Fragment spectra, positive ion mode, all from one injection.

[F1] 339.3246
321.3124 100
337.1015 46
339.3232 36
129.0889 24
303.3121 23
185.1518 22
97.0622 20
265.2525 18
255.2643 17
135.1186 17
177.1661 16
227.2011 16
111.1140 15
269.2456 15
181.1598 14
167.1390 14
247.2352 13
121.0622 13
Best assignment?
[M+H]+ of FA 22:1, C22H42O2. Retention 7.6 min.

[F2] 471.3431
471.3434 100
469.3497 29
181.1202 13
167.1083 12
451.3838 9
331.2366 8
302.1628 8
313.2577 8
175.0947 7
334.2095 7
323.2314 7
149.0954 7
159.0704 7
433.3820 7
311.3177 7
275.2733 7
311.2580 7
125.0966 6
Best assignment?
Best ion formula, uncertain: C30H47O4+. A better scan would help confirm this. Retention 7.6 min.

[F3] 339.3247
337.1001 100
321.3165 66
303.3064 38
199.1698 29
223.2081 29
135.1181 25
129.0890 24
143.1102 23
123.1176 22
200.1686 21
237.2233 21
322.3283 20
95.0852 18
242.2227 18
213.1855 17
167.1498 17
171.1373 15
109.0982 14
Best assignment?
Best ion formula, uncertain: C22H43O2+. Retention 7.6 min.

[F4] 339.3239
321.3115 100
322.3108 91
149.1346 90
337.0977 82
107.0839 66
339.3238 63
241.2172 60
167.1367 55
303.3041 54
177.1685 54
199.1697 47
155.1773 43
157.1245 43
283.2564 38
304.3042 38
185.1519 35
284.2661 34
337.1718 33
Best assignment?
Best ion formula, uncertain: C22H43O2+. Some main peaks are unassigned, so the spectrum may be mixed. Retention 7.6 min.

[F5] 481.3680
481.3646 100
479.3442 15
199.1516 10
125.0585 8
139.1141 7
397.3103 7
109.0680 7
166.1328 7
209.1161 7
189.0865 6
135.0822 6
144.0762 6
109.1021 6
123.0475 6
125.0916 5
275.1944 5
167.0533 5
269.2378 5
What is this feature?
Best ion formula, uncertain: C32H49O3+. Another ion of the same compound would help confirm this. Retention 7.6 min.

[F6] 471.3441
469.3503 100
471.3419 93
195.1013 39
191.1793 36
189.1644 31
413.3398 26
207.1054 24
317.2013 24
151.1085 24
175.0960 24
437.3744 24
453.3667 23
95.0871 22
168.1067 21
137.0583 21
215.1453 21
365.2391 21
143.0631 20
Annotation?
Best ion formula, uncertain: C30H47O4+. A better scan would help confirm this. Some main peaks are unassigned, so the spectrum may be mixed. Retention 7.6 min.

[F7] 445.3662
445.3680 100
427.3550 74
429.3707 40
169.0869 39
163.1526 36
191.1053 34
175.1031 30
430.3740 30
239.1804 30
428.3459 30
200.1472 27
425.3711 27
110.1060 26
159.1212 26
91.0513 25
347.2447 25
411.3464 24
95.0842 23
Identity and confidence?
Best ion formula, uncertain: C29H49O3+. Some main peaks are unassigned, so the spectrum may be mixed. Retention 7.6 min.

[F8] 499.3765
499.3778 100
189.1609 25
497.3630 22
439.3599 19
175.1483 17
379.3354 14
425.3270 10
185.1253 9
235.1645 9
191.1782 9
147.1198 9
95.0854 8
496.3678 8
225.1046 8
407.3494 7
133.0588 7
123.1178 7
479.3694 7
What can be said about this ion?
Best ion formula, uncertain: C32H51O4+. Retention 7.6 min.

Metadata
Acquired on: maXis
Run type: blank
Dataset: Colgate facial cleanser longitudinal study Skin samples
Tags: Facial cleanser, skin, temporal
